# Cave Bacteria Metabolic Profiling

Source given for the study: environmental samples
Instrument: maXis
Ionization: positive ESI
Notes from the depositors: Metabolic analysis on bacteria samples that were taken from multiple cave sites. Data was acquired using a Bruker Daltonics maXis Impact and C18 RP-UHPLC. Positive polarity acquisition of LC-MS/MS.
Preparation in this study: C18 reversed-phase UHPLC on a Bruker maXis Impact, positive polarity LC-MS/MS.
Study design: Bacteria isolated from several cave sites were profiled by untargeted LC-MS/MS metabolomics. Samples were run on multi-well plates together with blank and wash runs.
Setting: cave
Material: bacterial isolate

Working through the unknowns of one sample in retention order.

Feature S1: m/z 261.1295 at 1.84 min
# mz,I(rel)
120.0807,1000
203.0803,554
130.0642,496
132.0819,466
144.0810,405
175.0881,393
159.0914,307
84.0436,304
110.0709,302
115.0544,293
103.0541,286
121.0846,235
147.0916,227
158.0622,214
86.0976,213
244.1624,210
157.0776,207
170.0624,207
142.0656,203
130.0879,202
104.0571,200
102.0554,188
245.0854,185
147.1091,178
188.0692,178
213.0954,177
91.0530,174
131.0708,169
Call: Low-mass fragments fit 102.0554 C4H8NO2+, 86.0976 C5H12N+. Commonly read as 86.0976 (leucine or isoleucine immonium), though other structures fit. No confident formula. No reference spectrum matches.

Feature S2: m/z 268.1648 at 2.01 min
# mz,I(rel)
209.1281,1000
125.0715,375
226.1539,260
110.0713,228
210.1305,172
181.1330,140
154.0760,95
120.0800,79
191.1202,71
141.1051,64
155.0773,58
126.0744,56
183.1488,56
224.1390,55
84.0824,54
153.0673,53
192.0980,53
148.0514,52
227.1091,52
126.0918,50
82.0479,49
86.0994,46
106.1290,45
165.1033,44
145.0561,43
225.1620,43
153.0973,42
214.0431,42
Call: Mass differences fit C2H2O to 226.1539. Low-mass fragments fit 84.0824 C5H10N+. Ranked ion formulas (unconfirmed): C13H22N3O3+ (score 0.38, explains 77%). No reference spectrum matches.

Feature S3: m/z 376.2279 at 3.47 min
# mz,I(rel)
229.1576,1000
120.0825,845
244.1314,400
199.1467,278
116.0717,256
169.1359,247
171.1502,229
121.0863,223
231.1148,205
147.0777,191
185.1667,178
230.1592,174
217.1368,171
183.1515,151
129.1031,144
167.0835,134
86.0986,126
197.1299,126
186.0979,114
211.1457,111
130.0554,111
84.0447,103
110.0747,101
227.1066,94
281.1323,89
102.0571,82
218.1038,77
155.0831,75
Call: Low-mass fragments fit 116.0717 C5H10NO2+. No confident formula. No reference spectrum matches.

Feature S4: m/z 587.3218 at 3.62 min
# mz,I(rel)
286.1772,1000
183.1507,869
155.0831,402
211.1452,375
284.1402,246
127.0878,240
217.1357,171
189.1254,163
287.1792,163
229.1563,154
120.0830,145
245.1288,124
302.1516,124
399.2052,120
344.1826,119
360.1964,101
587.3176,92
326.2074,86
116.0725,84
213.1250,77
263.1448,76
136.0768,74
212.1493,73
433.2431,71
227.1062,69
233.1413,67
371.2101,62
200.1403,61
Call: C29H43N6O7+; most likely C29H42N6O7 as [M+H]+. No structure assigned. A better scan would help confirm this.
Peaks:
587.3176 precursor
245.1288 C14H17N2O2+
217.1357 C13H17N2O+
211.1452 C11H19N2O2+
200.1403 C9H18N3O2+
183.1507 C10H19N2O+
155.0831 C7H11N2O2+
136.0768 C8H10NO+
127.0878 C6H11N2O+
116.0725 C5H10NO2+

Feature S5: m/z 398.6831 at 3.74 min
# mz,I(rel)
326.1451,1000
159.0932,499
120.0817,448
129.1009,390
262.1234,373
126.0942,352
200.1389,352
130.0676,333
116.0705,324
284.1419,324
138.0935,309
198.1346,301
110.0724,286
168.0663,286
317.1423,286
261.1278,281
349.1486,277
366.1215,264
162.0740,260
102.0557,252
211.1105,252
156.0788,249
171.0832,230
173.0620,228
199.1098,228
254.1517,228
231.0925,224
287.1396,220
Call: Low-mass fragments fit 116.0705 C5H10NO2+, 102.0557 C4H8NO2+. No confident formula. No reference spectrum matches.

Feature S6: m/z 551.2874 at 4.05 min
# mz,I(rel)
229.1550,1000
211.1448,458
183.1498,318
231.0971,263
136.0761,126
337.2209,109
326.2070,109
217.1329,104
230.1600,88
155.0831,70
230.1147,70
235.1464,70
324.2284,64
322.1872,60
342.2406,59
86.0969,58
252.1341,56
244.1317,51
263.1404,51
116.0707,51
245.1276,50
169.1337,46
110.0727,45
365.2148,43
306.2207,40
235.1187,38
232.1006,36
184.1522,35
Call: Low-mass fragments fit 116.0707 C5H10NO2+, 86.0969 C5H12N+. Ranked ion formulas (unconfirmed): C33H40N2NaO4+ (score 0.45, explains 100%). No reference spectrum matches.

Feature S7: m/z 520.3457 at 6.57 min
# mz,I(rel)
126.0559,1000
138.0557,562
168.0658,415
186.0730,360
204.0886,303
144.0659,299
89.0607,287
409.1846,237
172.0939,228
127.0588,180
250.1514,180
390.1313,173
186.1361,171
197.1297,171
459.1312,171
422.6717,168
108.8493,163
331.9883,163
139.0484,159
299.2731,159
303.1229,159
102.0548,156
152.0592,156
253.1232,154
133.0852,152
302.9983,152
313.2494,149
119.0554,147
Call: Low-mass fragments fit 102.0548 C4H8NO2+, 89.0607 C4H9O2+. Commonly read as 89.0607 (polyethylene glycol unit), though other structures fit. No confident formula. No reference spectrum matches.
